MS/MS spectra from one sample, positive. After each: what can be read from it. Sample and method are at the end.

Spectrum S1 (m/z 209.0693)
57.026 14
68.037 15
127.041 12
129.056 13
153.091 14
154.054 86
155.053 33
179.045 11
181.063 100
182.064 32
Best ion formula, uncertain: C13H9N2O+. A better scan would help confirm this. Elutes at 1.8 min.

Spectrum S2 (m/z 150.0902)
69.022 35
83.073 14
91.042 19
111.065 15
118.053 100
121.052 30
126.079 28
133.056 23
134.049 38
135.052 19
The ion is C9H12NO+. A better scan would help confirm this. Elutes at 1.8 min.

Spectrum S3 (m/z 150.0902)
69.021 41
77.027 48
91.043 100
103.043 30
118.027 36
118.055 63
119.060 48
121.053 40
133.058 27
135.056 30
Best ion formula, uncertain: C9H12NO+. Elutes at 1.8 min.

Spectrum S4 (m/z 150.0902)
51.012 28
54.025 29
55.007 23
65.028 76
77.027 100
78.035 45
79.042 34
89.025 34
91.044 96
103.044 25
Best ion formula, uncertain: C9H12NO+. A better scan would help confirm this. Much of the strong signal is not assigned to this ion. Elutes at 1.8 min.

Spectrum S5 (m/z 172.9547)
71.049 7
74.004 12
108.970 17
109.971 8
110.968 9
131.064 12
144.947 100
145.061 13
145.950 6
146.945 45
Best ion formula, uncertain: C7H3Cl2O+. A better scan would help confirm this. Much of the strong signal is not assigned to this ion. Elutes at 1.9 min.

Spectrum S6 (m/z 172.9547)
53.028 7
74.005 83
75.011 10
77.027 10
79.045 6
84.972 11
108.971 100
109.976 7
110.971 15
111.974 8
Best ion formula, uncertain: C7H3Cl2O+. A better scan would help confirm this. Much of the strong signal is not assigned to this ion. Elutes at 1.9 min.

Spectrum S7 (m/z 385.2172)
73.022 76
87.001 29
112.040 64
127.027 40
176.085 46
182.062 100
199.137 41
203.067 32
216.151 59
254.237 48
Fragments with one fitting formula: 112.040 C5H6NO2+. Elutes at 1.9 min.

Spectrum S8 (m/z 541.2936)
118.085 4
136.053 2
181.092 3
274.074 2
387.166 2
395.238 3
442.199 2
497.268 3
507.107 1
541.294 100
Losses from the precursor: C6H10O4 to 395.238. Fragments with one fitting formula: 118.085 C5H12NO2+. Elutes at 1.9 min.

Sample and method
Species: Antarctic bacteria
Instrument: Agilent QTOF
Preparation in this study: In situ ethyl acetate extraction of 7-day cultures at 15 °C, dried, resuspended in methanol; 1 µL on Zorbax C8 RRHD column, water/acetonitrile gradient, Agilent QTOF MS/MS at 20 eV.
Treatment: sodium nitroprusside (SNP)
Medium: M2
Title: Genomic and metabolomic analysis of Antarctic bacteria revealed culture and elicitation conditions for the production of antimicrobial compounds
Tags: Metabolome, Antarctic, Bacteria
